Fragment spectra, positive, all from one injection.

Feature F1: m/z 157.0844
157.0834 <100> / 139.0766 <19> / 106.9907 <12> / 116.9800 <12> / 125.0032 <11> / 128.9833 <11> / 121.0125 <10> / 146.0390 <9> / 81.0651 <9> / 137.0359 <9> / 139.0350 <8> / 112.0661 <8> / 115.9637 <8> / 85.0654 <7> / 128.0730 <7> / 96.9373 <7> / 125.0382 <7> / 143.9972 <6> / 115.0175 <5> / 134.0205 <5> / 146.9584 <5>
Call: Tentative composition C6H14NaO3+. The call may need more than this one scan. tR 32 s.

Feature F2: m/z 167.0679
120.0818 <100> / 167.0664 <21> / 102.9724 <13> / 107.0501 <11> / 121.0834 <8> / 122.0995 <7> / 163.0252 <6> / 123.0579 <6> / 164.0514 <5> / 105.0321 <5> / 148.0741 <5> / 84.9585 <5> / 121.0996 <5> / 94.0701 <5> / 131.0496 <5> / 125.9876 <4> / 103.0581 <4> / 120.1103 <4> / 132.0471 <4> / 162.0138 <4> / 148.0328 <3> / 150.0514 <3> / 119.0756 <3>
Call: Reads as inorganic or metal-containing ion. This scan alone may not settle the call. tR 35 s.

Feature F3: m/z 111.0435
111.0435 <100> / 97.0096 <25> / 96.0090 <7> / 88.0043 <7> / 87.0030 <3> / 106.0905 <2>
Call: Tentative composition C6H7O2+. This scan alone may not settle the call. tR 40 s.

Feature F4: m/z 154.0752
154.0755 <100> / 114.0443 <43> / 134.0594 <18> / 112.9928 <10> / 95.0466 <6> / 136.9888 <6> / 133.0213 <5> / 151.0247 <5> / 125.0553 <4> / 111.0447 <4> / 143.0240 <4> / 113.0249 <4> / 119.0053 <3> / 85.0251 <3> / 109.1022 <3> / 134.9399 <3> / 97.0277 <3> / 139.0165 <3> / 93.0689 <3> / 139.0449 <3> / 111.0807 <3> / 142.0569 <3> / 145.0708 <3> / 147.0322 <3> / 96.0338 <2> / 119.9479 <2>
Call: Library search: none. Formula: undetermined. Low-mass fragments fit 111.0447 C6H7O2+, 93.0689 C7H9+. tR 41 s.

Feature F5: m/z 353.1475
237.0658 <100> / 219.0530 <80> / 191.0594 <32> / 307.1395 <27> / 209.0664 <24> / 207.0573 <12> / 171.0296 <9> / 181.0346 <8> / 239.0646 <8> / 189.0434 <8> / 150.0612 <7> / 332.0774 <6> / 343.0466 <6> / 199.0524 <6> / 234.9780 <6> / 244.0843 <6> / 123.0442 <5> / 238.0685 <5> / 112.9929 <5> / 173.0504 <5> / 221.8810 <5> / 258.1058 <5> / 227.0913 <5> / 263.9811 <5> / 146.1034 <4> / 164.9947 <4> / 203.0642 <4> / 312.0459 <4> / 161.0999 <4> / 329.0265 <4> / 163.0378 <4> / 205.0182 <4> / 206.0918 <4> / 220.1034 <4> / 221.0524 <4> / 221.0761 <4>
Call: Likely formula C20H20N2O4 ([M+H]+, ion C20H21N2O4+). This scan alone may not settle the call. tR 42 s.
Fragment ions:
m/z 237.0658 C14H9N2O2+ (loss of C6H12O2)
m/z 219.0530 C11H9NO4+•
m/z 191.0594 C13H7N2+ (loss of C7H14O4)
m/z 163.0378 C9H7O3+ (loss of C11H14N2O)
m/z 123.0442 C7H7O2+
Chance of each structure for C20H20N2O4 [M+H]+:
CCOC(=O)CC1CC(C(=O)OCC)=C(c2ccccc2)C1(C#N)C#N 0.11
other 0.89

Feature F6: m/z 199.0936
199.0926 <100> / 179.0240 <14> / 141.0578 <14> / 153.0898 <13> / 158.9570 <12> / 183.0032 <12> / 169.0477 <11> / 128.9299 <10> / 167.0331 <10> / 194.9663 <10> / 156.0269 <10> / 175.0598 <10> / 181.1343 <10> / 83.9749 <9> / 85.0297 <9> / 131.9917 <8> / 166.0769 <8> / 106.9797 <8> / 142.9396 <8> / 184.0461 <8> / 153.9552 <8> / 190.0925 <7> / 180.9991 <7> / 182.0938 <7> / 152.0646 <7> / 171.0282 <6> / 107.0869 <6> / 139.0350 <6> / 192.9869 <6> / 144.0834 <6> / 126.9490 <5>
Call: Tentative composition C8H16NaO4+. Another ion of the same compound would help confirm this. tR 45 s.

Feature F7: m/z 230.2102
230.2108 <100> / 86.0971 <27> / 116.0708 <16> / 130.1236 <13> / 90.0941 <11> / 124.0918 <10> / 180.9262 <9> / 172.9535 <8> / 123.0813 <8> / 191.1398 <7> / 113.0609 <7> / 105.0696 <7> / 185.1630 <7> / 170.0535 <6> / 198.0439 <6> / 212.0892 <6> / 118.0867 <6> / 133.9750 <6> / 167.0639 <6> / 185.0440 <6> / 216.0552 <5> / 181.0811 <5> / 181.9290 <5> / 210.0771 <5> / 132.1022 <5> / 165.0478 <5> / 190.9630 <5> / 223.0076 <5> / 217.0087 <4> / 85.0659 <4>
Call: Tentative composition C13H28NO2+. This scan alone may not settle the call. tR 53 s.

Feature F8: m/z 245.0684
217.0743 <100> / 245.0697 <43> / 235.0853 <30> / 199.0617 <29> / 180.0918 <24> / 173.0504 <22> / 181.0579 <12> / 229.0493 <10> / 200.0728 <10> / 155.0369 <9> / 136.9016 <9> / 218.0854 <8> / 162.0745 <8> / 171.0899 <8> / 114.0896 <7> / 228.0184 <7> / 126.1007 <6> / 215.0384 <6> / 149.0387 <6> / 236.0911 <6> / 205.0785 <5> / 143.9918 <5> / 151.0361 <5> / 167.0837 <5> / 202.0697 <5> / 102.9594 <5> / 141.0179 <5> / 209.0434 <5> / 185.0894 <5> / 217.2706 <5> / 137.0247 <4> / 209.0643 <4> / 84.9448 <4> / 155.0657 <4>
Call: Reads as metal adduct ion. This scan alone may not settle the call. tR 60 s.

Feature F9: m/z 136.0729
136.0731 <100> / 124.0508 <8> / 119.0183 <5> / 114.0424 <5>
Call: Tentative composition C6H11NNaO+. This scan alone may not settle the call. tR 61 s.

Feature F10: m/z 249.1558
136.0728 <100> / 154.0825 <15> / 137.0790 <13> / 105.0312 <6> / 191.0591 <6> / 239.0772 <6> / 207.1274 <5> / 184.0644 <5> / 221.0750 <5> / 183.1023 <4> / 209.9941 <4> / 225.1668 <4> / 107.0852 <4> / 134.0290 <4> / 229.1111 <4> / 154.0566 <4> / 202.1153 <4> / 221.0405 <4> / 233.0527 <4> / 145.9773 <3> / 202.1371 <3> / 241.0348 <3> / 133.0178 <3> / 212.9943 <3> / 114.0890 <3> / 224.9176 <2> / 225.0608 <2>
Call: Tentative composition C12H22N2NaO2+. Another ion of the same compound would help confirm this. tR 61 s.
Fragment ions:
m/z 136.0728 C6H11NNaO+ (loss of C6H11NO)
m/z 107.0852 C8H11+ (loss of C4H11N2NaO2)
m/z 105.0312 C5H6NaO+ (loss of C7H16N2O)

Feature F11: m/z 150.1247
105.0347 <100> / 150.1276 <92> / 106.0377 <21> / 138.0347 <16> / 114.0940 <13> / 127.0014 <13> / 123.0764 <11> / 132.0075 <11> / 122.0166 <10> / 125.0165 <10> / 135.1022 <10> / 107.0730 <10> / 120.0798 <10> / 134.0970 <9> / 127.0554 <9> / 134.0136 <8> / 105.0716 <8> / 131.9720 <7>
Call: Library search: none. Formula: undetermined. Low-mass fragments fit 135.1022 C6H15O3+. tR 64 s.

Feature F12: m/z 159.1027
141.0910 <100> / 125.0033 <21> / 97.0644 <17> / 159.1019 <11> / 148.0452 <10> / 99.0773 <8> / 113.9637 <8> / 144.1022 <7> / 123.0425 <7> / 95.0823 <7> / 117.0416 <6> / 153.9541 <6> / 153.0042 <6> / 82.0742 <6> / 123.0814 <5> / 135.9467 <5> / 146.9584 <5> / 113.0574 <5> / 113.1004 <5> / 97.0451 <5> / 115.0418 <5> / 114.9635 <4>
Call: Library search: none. Formula: undetermined. Precursor loses H2O to 141.0910. Low-mass fragments fit 141.0910 C8H13O2+. tR 66 s.

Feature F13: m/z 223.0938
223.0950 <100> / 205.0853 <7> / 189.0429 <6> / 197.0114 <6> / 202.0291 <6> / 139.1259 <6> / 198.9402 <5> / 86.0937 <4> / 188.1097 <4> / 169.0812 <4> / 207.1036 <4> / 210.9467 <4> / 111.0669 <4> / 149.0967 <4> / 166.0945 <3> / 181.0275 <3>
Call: Tentative composition C10H16NaO4+. This scan alone may not settle the call. tR 87 s.

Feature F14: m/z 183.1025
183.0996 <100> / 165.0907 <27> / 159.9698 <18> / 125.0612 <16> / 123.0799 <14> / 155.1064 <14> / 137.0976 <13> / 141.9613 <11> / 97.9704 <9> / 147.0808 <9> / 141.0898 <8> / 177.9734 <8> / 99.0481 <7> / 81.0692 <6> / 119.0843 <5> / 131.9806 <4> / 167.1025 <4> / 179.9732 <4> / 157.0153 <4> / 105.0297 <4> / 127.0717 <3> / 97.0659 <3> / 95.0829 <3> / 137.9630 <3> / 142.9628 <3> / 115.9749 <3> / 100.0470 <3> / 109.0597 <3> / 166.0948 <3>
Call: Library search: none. Formula: undetermined. Precursor loses H2O to 165.0907, CO to 155.1064, 2 H2O to 147.0808, CH2O2 to 137.0976. Low-mass fragments fit 81.0692 C6H9+. tR 90 s.

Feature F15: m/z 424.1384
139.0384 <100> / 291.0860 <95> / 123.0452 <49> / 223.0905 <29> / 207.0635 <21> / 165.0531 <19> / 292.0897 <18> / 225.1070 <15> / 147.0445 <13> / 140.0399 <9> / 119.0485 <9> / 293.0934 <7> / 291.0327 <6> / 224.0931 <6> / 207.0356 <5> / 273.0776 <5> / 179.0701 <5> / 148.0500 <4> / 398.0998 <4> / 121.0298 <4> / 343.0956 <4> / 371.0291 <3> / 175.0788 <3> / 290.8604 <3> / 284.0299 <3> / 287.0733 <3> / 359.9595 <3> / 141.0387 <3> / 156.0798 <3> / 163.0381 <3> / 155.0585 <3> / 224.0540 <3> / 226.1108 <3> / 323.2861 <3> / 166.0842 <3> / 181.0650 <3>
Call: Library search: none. Ranked ion formulas (unconfirmed): C15H26N3O9S+, score 0.20. tR 94 s.

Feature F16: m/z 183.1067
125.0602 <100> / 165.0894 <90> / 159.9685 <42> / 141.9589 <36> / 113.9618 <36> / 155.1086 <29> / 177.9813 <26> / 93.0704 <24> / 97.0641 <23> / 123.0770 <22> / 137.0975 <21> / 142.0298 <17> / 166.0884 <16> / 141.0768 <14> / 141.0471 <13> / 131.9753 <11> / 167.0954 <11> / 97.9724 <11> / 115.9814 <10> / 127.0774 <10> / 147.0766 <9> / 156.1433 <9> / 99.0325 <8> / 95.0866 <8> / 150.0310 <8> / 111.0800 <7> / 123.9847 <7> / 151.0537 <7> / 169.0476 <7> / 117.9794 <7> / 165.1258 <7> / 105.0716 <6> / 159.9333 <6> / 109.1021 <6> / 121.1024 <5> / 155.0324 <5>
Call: Reads as inorganic or metal-containing ion. This scan alone may not settle the call. tR 97 s.

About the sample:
Organism: Homo sapiens
Acquired on: maXis
Study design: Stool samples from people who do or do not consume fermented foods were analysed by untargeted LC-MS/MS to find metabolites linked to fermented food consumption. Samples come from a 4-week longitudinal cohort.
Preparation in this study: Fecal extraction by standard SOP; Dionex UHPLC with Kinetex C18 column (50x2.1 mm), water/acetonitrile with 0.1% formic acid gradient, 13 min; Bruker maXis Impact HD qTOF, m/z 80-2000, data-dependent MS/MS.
This injection: material: feces
Study: Danone fermentation study
MassIVE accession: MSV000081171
